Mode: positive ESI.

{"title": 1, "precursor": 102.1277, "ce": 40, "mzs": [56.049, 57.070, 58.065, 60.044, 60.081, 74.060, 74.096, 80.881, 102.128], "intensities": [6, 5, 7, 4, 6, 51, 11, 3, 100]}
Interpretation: C6H16N+; most likely C6H15N as [M+H]+. No structure assigned. The spectrum may be mixed. Elutes at 921 s.

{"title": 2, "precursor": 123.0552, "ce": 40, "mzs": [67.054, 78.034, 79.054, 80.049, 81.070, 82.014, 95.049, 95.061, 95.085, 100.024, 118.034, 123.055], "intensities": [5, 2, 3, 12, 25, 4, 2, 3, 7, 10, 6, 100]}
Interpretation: C6H7N2O+; most likely C6H6N2O as [M+H]+. No structure assigned. The spectrum may be mixed. Elutes at 921 s.

{"title": 3, "precursor": 100.1120, "ce": 40, "mzs": [55.054, 58.029, 58.065, 69.033, 72.044, 72.081, 78.869, 82.065, 83.085, 100.112], "intensities": [24, 7, 7, 6, 8, 11, 4, 4, 15, 100], "ann": ["C4H7+ (C2H7N lost)", "", "C3H8N+ (C3H6 lost)", "", "", "C4H10N+ (C2H4 lost)", "", "", "C6H11+ (NH3 lost)", "C6H14N+ (precursor)"]}
Interpretation: C6H14N+; most likely C6H13N as [M+H]+. No structure assigned. The spectrum may be mixed. Elutes at 922 s.
Possible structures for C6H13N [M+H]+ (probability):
  Cyclohexylamine, NC1CCCCC1 (12%)
  2,2,3,3-tetramethylaziridine, CC1(C)NC1(C)C (4%)
  other (84%)

{"title": 4, "precursor": 176.9711, "ce": 40, "mzs": [78.994, 97.005, 98.984, 158.960, 176.971], "intensities": [2, 2, 29, 100, 47], "ann": ["", "", "", "CH5O5P2+ (H2O lost)", "CH7O6P2+ (precursor)"]}
Interpretation: [M+H]+ of CH6O6P2; best candidate, uncertain: Medronic acid, O=P(O)(O)CP(=O)(O)O. Likely class: Organic phosphonic acids and derivatives. Elutes at 922 s.
Possible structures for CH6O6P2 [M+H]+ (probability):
  Medronic acid, O=P(O)(O)CP(=O)(O)O (51%)
  other (49%)

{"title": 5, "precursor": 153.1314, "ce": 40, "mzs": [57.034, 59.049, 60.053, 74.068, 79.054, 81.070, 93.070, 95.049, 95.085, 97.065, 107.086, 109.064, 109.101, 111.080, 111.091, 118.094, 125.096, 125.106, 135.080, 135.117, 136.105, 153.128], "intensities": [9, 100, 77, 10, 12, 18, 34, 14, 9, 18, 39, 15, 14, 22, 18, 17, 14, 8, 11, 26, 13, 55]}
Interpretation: Ion formula C6H18NO3+; adduct and structure open. What was isolated is the M+1 isotope of that ion. Elutes at 923 s.

{"title": 6, "precursor": 313.1430, "z": "1+", "ce": 40, "mzs": [91.054, 149.023, 193.134], "intensities": [100, 38, 5], "ann": ["C7H7+", "C8H5O3+", ""]}
Interpretation: [M+H]+ of C19H20O4; probably Benzyl butyl phthalate, CCCCOC(=O)c1ccccc1C(=O)OCc1ccccc1 or a near isomer. Likely class: Benzene and substituted derivatives. Elutes at 924 s.
Possible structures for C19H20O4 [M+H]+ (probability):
  Benzyl butyl phthalate, CCCCOC(=O)c1ccccc1C(=O)OCc1ccccc1 (86%)
  other (14%)

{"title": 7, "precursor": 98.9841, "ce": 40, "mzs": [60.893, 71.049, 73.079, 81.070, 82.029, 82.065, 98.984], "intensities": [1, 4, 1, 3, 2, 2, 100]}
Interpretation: Tentative composition H4O4P+. May be an in-source fragment. Elutes at 924 s.

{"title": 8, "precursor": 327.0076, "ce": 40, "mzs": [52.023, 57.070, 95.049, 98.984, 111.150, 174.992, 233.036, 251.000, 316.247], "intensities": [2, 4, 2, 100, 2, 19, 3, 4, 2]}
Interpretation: Tentative composition C9H19Cl3O4P+. Likely class: Organic phosphoric acids and derivatives. Elutes at 924 s.
Possible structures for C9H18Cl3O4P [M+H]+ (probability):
  Tris(1-chloro-2-propyl)phosphate, CC(CCl)OP(=O)(OC(C)CCl)OC(C)CCl (30%)
  Tris(2-chloropropyl) phosphate, CC(Cl)COP(=O)(OCC(C)Cl)OCC(C)Cl (4%)
  other (66%)

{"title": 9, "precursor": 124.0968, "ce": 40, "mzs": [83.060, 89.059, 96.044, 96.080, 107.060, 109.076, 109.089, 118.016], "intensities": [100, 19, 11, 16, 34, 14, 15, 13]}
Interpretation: Losses from the precursor: H2O + NH3 to 89.059. Elutes at 925 s.

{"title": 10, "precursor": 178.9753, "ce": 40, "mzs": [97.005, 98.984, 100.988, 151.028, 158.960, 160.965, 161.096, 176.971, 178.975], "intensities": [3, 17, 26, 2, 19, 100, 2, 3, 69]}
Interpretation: Reads as inorganic or metal-containing ion. Elutes at 925 s.

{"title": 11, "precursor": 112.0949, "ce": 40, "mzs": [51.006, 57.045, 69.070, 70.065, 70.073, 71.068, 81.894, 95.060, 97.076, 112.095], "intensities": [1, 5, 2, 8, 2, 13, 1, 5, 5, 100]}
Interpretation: Ion formula C6H11N2+; adduct and structure open. What was isolated is the M+1 isotope of that ion. Elutes at 926 s.

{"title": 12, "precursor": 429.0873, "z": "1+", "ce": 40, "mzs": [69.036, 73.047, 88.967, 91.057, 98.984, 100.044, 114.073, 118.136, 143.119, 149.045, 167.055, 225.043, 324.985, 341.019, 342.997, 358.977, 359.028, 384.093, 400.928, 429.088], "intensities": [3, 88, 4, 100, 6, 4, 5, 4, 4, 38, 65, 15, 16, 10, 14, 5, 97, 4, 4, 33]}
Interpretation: Reads as siloxane background ion. Elutes at 926 s.

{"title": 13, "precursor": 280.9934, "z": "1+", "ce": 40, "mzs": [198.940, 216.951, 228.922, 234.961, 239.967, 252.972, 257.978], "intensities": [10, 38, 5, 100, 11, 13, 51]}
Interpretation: Reads as inorganic or metal-containing ion. Elutes at 927 s.

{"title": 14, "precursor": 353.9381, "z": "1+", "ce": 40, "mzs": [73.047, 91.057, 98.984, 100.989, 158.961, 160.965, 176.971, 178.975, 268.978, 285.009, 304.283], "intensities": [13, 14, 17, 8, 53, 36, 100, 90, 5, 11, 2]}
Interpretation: Reads as inorganic or metal-containing ion. Elutes at 927 s.

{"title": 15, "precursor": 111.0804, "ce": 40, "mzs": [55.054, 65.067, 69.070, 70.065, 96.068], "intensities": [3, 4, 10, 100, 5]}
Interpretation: Low-mass fragments fit 70.065 C4H8N+, 69.070 C5H9+. Commonly read as 70.065 (proline immonium), though other structures fit. The spectrum may be mixed. Elutes at 927 s.

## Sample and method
Mass spectrometer: Thermo Q Exactive HF-X Orbitrap
Run type: pooled QC
Method: data-dependent MS/MS, positive mode
Sample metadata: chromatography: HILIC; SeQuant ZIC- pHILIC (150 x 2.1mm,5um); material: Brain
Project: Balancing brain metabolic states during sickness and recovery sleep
